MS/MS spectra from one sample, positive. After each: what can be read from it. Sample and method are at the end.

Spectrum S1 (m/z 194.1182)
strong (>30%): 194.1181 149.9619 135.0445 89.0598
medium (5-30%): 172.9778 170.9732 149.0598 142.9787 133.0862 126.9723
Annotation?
Ion formula probably C11H16NO2+. A better scan would help confirm this. Eluted at 104 s.

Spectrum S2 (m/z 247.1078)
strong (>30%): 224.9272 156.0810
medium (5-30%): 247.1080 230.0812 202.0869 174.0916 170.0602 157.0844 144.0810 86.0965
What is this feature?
Ion C13H15N2O3+, likely [M+H]+ of C13H14N2O3; structure open. Confidence 0.90. Eluted at 104 s.
Possible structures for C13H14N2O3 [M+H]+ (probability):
O=C(O)C1Cc2c([nH]c3ccccc23)C(CO)N1 (28%)
N-Acetyltryptophan, CC(=O)NC(Cc1c[nH]c2ccccc12)C(=O)O (4%)
not listed (68%)
Peaks:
144.0810 = C10H10N+
156.0810 = C11H10N+
170.0602 = C11H8NO+
174.0916 = C11H12NO+
202.0869 = C12H12NO2+
230.0812 = C13H12NO3+
247.1080 = C13H15N2O3+ precursor

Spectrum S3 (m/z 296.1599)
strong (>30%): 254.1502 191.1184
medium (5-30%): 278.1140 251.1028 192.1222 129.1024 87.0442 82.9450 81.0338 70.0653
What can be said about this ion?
Ion C14H22N3O4+, likely [M+NH4]+ of C14H18N2O4; structure open. A better scan would help confirm this. Confidence 0.76. Eluted at 104 s.
Peaks:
70.0653 = C4H8N+
81.0338 = C5H5O+
87.0442 = C4H7O2+
129.1024 = C6H13N2O+
191.1184 = C11H15N2O+
251.1028 = C12H15N2O4+
254.1502 = C12H20N3O3+

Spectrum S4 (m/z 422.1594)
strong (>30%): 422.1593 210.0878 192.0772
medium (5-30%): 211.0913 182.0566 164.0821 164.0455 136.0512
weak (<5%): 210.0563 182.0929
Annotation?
[M+H]+ of C19H24ClN5O4; best candidate, uncertain: O=c1n(CCCN2CCN(c3ccc(O)c(Cl)c3)CC2)nc2n1C=CC(O)C2O. Likely class: Diazinanes. Confidence 0.64. Eluted at 106 s.
Possible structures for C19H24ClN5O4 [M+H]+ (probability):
O=c1n(CCCN2CCN(c3ccc(O)c(Cl)c3)CC2)nc2n1C=CC(O)C2O (64%)
not listed (36%)
Peaks:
136.0512 = C6H6N3O+
164.0455 = C7H6N3O2+
164.0821 = C8H10N3O+
182.0566 = C7H8N3O3+
182.0929 = C8H12N3O2+
192.0772 = C9H10N3O2+
210.0878 = C9H12N3O3+
422.1593 = C19H25ClN5O4+ precursor

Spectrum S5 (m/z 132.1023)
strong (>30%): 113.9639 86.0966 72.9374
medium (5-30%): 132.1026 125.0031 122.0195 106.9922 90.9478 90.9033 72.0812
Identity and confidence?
Ion C6H14NO2+, likely [M+H]+ of C6H13NO2; structure open. Some main peaks are unassigned, so the spectrum may be mixed. Eluted at 107 s.

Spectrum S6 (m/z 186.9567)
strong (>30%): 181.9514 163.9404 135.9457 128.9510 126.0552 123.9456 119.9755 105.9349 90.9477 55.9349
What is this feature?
Reads as inorganic or metal-containing ion. Confidence 0.80. Eluted at 107 s.

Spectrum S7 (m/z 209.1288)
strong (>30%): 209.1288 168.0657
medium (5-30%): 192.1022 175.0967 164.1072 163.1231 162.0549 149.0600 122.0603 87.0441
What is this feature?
Ion formula probably C11H17N2O2+. Eluted at 109 s.

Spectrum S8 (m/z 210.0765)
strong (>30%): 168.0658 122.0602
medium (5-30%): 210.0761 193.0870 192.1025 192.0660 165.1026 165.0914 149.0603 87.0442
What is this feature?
Ion C10H12NO4+, likely [M+H]+ of C10H11NO4; structure open. Confidence 0.81. Eluted at 110 s.
Possible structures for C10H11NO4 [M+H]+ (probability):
2-(4-acetamidophenoxy)acetic acid, CC(=O)Nc1ccc(OCC(=O)O)cc1 (21%)
not listed (79%)
Peaks:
87.0442 = C4H7O2+
122.0602 = C7H8NO+
149.0603 = C9H9O2+
168.0658 = C8H10NO3+
192.0660 = C10H10NO3+
210.0761 = C10H12NO4+ precursor

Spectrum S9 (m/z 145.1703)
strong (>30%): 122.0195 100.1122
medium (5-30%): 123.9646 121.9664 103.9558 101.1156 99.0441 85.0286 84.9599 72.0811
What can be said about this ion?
Ion C8H21N2+, likely [M+H]+ of C8H20N2; structure open. Eluted at 110 s.

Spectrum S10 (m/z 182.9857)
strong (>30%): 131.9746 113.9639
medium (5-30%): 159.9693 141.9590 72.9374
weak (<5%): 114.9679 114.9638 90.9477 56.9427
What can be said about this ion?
Reads as inorganic or metal-containing ion. Confidence 0.80. Eluted at 111 s.

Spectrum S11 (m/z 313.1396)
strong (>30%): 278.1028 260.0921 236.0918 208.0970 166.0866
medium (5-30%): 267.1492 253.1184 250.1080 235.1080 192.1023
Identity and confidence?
Ion C14H21N2O6+, likely [M+H]+ of C14H20N2O6; structure open. Confidence 0.80. Eluted at 112 s.
Peaks:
166.0866 = C9H12NO2+
192.1023 = C11H14NO2+
208.0970 = C11H14NO3+
235.1080 = C12H15N2O3+
236.0918 = C12H14NO4+
250.1080 = C13H16NO4+
253.1184 = C12H17N2O4+
260.0921 = C14H14NO4+
278.1028 = C14H16NO5+

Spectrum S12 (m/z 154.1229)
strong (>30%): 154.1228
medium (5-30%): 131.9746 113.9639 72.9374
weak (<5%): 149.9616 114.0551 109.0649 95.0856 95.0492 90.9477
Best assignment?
Ion formula probably C9H16NO+. A better scan would help confirm this. Eluted at 113 s.

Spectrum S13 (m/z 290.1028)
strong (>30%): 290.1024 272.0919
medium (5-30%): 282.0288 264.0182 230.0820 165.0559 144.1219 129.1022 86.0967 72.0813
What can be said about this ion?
Composition C15H16NO5+; not identified further. A better scan would help confirm this. Eluted at 115 s.

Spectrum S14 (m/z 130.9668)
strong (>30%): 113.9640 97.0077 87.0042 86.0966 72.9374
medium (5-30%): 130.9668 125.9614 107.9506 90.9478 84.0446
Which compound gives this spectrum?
Probably not a sample metabolite as such: iron adduct ion, FeC2H5NO2+. Confidence 0.97. Eluted at 115 s.

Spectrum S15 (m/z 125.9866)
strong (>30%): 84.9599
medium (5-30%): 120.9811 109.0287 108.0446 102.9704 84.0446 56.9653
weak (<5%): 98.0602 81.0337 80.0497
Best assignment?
Probably not a sample metabolite as such: calcium adduct ion, CaC3H4NO2+. Confidence 0.65. Eluted at 115 s.

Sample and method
Sample origin: Homo sapiens
MS platform: Q Exactive
Preparation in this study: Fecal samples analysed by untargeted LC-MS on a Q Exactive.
Material: feces
Clinical group: inflammatory bowel disease
Study: IBD Stool Samples Metabolomics
Tags: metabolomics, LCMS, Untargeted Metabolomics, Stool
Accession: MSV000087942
